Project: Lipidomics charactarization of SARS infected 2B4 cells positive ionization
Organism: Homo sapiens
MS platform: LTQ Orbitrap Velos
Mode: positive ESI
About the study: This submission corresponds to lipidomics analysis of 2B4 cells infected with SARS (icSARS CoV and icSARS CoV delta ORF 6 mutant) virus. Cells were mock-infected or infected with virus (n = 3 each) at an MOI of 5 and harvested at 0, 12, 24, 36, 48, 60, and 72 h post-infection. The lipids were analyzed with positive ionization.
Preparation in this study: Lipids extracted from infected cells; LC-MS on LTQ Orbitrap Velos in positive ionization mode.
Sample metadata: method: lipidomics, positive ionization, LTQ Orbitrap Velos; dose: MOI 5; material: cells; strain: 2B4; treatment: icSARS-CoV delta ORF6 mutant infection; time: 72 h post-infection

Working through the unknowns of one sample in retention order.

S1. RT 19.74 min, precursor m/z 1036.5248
{227.0400, 4} C6H11O9+
{511.2671, 8}
{549.3055, 36}
{793.4446, 6}
{795.4637, 32}
{799.5104, 2}
{833.4592, 28}
{907.5784, 2}
{992.9753, 4}
{1001.4569, 6}
{1003.5986, 2}
{1018.4091, 9}
{1019.2863, 9}
{1036.5121, 100}
Assignment: Tentative composition C49H82NO22+. This scan alone may not settle the call. Estimated probability 0.74.

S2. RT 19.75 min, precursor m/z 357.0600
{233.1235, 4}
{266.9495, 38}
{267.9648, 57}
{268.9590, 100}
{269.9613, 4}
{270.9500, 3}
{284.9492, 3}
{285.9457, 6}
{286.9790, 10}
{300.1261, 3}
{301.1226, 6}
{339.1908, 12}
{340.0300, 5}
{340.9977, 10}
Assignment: Reads as inorganic or metal-containing ion. This scan alone may not settle the call. Estimated probability 0.71.

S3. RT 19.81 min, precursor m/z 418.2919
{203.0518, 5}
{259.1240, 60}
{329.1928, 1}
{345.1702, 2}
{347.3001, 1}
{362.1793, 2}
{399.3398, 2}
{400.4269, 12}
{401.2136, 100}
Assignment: Tentative composition C25H40NO4+. This scan alone may not settle the call. Much of the strong signal is not assigned to this ion.

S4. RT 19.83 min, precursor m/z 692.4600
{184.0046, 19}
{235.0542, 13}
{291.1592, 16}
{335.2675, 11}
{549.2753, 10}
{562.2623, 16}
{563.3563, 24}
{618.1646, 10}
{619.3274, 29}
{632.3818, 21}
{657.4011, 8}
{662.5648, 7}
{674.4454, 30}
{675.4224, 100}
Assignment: Tentative composition C41H62N3O6+. This scan alone may not settle the call.

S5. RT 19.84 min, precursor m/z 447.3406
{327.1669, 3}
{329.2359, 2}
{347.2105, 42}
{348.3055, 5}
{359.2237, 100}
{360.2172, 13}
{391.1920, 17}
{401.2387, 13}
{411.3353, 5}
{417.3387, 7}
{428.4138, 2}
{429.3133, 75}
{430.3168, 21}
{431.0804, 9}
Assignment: Tentative composition C26H48NaO4+. This scan alone may not settle the call. Much of the strong signal is not assigned to this ion.

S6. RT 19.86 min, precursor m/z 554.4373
{295.1428, 22}
{324.1837, 3}
{354.2006, 6}
{372.2332, 100} C19H34NO6+
{413.2432, 14}
{510.4100, 2}
{536.4929, 9}
{537.3820, 3}
{554.4344, 33} precursor
Assignment: Tentative composition C32H60NO6+. This scan alone may not settle the call. Estimated probability 0.76.

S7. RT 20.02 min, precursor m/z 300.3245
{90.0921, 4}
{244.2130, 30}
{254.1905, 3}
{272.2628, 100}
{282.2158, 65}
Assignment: Composition C19H42NO+; not identified further. This scan alone may not settle the call.

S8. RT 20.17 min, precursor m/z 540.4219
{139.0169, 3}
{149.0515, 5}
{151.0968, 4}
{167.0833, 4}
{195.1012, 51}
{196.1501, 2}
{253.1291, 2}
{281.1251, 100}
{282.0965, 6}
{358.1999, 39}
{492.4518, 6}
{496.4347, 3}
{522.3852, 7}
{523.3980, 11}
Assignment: Tentative composition C31H58NO6+. This scan alone may not settle the call.
